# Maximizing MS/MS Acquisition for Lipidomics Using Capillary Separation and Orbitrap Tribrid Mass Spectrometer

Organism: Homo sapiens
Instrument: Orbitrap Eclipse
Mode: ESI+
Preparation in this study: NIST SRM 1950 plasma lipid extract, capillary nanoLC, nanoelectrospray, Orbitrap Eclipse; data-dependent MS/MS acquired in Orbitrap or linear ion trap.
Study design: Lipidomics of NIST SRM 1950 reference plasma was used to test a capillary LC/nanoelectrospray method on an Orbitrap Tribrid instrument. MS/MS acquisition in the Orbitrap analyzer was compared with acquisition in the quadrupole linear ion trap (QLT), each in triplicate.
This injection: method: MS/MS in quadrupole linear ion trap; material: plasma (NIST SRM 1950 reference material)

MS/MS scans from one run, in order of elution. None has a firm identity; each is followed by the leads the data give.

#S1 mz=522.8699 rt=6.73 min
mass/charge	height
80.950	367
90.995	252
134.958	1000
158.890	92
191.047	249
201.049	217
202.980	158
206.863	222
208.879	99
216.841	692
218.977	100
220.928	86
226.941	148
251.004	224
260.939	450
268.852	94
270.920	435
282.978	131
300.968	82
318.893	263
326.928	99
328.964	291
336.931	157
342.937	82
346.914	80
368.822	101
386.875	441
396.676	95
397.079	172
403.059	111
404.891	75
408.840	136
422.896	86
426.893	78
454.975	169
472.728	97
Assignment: Reads as inorganic or metal-containing ion.

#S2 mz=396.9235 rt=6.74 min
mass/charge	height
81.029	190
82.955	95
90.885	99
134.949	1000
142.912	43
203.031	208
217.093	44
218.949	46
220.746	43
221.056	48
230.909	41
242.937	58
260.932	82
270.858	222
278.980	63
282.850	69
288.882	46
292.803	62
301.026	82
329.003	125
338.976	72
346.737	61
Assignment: Reads as inorganic or metal-containing ion.

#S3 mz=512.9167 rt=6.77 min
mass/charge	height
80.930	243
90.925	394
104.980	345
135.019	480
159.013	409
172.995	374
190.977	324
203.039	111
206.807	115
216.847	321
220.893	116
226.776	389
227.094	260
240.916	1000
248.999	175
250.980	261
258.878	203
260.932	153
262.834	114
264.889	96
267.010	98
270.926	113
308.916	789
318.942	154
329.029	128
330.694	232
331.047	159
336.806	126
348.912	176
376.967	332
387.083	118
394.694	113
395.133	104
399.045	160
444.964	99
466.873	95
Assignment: Reads as inorganic or metal-containing ion.

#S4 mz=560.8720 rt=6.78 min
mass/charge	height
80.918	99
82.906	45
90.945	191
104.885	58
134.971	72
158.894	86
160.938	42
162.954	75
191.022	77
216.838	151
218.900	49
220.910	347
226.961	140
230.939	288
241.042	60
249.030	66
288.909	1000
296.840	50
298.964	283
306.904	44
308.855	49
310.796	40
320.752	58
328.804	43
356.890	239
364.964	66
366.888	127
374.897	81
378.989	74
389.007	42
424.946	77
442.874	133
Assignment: Reads as inorganic or metal-containing ion.

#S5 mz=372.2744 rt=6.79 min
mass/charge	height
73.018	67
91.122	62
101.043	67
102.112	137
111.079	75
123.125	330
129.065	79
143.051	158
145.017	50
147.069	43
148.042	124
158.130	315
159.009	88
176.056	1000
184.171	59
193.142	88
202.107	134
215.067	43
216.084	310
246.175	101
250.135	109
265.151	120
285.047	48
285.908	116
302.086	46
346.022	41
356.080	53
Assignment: Best ion formula, uncertain: C20H38NO5+.

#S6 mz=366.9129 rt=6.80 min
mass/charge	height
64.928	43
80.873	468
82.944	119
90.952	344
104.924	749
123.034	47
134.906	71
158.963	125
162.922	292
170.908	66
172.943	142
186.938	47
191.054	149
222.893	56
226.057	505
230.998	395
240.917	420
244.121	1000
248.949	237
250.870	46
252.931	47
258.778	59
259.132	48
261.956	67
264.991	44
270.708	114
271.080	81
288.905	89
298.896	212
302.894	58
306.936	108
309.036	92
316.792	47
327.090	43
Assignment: Reads as inorganic or metal-containing ion.

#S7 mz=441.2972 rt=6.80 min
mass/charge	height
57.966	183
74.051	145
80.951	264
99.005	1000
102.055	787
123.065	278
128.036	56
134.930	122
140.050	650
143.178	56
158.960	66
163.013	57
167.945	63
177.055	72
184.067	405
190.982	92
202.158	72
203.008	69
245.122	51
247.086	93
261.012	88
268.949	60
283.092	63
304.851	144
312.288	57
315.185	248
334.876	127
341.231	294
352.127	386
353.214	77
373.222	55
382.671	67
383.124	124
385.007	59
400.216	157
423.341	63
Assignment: No confident formula. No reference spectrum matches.

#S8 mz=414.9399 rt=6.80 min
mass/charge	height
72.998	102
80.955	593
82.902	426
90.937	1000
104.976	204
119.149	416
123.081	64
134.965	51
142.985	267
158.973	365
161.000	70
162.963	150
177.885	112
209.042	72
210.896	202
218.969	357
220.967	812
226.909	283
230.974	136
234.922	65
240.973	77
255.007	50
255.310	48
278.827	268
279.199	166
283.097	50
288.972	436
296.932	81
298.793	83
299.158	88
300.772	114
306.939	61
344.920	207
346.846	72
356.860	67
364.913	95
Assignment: Reads as inorganic or metal-containing ion.

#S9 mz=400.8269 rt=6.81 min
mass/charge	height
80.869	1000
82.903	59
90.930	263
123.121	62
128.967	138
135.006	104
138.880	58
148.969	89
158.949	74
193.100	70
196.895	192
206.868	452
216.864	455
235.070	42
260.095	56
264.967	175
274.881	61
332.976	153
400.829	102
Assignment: Reads as inorganic or metal-containing ion.

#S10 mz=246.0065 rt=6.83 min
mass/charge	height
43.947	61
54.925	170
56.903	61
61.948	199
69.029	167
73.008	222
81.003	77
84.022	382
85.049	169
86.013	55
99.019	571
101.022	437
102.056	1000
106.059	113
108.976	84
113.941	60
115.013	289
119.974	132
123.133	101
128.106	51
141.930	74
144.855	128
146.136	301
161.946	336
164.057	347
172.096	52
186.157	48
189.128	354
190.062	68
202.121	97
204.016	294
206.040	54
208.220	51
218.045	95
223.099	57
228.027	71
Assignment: No confident formula. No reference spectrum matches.

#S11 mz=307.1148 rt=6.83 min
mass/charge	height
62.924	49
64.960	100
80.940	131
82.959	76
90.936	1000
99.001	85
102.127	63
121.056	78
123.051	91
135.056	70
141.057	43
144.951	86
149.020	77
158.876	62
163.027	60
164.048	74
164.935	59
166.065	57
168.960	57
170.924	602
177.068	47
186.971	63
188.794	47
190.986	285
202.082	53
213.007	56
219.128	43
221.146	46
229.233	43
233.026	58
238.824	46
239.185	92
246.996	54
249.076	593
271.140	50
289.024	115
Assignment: No confident formula. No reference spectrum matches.

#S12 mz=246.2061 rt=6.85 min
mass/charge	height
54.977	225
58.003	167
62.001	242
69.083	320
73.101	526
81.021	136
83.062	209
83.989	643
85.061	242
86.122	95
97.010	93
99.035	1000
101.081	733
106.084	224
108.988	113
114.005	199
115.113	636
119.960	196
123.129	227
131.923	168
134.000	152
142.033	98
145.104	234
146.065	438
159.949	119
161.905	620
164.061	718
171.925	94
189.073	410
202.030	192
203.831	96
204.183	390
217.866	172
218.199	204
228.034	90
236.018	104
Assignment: Best ion formula, uncertain: C13H28NO3+. Much of the strong signal is not assigned to this ion.

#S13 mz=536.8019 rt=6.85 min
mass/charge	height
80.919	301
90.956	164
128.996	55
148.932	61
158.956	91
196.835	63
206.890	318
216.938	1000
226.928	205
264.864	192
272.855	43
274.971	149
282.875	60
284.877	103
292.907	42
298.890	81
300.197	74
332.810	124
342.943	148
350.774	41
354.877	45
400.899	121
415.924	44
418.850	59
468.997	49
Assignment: Reads as inorganic or metal-containing ion.

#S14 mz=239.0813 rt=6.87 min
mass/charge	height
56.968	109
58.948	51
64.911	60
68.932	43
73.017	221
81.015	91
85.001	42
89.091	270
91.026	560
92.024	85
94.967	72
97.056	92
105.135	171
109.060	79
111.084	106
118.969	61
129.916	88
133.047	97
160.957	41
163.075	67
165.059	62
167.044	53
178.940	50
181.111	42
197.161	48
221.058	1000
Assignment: No confident formula. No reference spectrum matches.

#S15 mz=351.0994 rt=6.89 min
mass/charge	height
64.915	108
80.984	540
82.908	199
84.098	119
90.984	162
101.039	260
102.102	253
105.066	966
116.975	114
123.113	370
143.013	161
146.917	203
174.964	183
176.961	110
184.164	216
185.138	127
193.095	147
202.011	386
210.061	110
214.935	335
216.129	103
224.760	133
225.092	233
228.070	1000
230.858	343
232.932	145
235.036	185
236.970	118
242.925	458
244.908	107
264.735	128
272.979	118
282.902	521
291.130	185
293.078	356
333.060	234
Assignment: No confident formula. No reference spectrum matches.
